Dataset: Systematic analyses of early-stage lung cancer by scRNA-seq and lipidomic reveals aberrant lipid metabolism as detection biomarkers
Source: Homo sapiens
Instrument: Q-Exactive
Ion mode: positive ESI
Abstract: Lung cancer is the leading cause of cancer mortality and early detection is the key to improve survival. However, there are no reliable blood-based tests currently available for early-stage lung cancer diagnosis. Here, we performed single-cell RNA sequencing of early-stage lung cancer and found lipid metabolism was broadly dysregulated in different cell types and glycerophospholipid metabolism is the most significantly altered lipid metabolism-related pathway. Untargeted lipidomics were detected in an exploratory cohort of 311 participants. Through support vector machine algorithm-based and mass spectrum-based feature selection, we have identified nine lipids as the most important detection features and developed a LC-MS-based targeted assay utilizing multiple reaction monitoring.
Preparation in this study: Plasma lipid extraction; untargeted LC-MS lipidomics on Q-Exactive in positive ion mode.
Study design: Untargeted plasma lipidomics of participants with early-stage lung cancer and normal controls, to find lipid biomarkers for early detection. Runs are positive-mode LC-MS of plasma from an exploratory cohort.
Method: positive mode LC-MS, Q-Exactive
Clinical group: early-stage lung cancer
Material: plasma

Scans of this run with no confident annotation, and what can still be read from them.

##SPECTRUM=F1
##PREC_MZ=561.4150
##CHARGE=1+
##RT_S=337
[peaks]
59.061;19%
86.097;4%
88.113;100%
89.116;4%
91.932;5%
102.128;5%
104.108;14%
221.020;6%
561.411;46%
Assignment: Fragments with one fitting formula: 104.108 C5H14NO+, 88.113 C5H14N+, 59.061 C2H7N2+.

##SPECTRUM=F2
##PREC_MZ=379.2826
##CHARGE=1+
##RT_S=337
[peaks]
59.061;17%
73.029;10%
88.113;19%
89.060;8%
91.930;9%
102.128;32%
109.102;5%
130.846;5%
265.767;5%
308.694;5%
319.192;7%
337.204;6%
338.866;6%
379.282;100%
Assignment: Fragments with one fitting formula: 109.102 C8H13+, 102.128 C6H16N+, 89.060 C4H9O2+, 88.113 C5H14N+, 73.029 C3H5O2+, 59.061 C2H7N2+.

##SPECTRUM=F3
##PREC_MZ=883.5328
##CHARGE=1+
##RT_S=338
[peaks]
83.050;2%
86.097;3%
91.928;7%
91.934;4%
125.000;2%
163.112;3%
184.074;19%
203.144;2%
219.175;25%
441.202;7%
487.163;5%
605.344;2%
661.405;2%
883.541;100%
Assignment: Fragments with one fitting formula: 86.097 C5H12N+, 83.050 C5H7O+.

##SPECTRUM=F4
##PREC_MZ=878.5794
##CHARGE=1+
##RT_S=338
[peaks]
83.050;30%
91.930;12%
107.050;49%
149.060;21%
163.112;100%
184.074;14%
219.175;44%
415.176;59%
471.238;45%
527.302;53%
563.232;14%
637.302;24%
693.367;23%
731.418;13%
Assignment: C52H80NO10+; most likely C52H76O10 as [M+NH4]+. No structure assigned. Class: Benzene and substituted derivatives.

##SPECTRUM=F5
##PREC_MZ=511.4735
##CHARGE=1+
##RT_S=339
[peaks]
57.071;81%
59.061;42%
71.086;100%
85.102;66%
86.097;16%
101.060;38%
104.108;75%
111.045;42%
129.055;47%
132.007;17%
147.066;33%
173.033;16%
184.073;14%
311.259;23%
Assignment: Fragments with one fitting formula: 104.108 C5H14NO+, 86.097 C5H12N+, 85.102 C6H13+, 71.086 C5H11+, 59.061 C2H7N2+, 57.071 C4H9+.

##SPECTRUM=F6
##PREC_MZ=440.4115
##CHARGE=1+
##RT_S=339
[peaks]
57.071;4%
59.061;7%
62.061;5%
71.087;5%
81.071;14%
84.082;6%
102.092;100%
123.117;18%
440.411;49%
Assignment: Formula candidates: C27H54NO3+ (score 0.84, explains 86%). The first would be C27H53NO3 as [M+H]+. If C27H54NO3+: main product ions: 123.117 C9H15+, 102.092 C5H12NO+, 84.082 C5H10N+, 81.071 C6H9+. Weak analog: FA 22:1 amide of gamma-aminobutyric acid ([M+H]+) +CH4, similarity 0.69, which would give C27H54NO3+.

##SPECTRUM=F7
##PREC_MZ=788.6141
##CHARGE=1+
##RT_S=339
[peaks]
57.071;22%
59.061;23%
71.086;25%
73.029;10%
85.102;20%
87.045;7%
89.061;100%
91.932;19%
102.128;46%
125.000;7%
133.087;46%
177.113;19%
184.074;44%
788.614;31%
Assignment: Fragments with one fitting formula: 102.128 C6H16N+, 89.061 C4H9O2+, 87.045 C4H7O2+, 85.102 C6H13+, 73.029 C3H5O2+, 71.086 C5H11+, 59.061 C2H7N2+, 57.071 C4H9+.

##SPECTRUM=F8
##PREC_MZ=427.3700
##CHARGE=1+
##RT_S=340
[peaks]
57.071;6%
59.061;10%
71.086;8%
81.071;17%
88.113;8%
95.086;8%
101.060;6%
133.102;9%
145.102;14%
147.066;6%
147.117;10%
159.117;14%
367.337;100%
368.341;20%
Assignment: Fragments with one fitting formula: 159.117 C12H15+, 147.117 C11H15+, 145.102 C11H13+, 133.102 C10H13+, 95.086 C7H11+, 88.113 C5H14N+, 81.071 C6H9+, 59.061 C2H7N2+. Formula candidates: C28H47N2O+ (score 0.45, explains 82%).

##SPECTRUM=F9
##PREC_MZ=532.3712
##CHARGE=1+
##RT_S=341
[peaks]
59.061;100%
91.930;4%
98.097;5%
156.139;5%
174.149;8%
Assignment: Tentative composition C26H56NNaO6P+. Another ion of the same compound would help confirm this. Much of the strong signal is not assigned to this ion.

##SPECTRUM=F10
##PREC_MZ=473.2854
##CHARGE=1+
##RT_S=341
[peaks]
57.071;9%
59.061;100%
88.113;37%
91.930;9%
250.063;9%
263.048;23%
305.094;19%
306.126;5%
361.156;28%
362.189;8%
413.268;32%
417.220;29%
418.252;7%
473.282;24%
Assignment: Losses from the precursor: C2H4O2 to 413.268. Fragments with one fitting formula: 88.113 C5H14N+, 59.061 C2H7N2+, 57.071 C4H9+.

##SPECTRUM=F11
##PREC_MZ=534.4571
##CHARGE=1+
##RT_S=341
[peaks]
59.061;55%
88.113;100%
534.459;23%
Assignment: Fragments with one fitting formula: 88.113 C5H14N+, 59.061 C2H7N2+.

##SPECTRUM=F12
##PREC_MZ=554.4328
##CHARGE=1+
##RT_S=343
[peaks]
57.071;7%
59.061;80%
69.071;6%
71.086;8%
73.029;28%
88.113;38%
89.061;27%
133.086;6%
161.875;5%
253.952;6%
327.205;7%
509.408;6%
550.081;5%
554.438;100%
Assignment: Fragments with one fitting formula: 89.061 C4H9O2+, 88.113 C5H14N+, 73.029 C3H5O2+, 71.086 C5H11+, 69.071 C5H9+, 59.061 C2H7N2+, 57.071 C4H9+. Formula candidates: C34H56N3O3+ (score 0.27, explains 72%).

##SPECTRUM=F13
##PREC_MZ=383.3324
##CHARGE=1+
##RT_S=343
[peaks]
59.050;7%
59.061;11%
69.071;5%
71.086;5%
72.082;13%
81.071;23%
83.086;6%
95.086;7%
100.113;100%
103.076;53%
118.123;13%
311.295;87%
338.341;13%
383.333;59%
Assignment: Tentative composition C27H43O+. This spectrum alone may not be enough to confirm it. Much of the strong signal is not assigned to this ion.

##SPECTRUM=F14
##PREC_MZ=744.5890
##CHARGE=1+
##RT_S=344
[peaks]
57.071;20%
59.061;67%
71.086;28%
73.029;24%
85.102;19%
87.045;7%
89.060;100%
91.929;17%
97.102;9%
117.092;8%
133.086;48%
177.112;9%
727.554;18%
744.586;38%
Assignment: Fragments with one fitting formula: 97.102 C7H13+, 89.060 C4H9O2+, 87.045 C4H7O2+, 85.102 C6H13+, 73.029 C3H5O2+, 71.086 C5H11+, 59.061 C2H7N2+, 57.071 C4H9+.

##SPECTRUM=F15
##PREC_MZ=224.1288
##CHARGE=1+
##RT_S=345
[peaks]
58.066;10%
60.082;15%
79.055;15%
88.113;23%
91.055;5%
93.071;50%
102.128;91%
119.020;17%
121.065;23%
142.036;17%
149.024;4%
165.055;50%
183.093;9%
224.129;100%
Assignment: Losses from the precursor: C3H9N to 165.055. Ion formula C12H18NO3+; adduct and structure open.
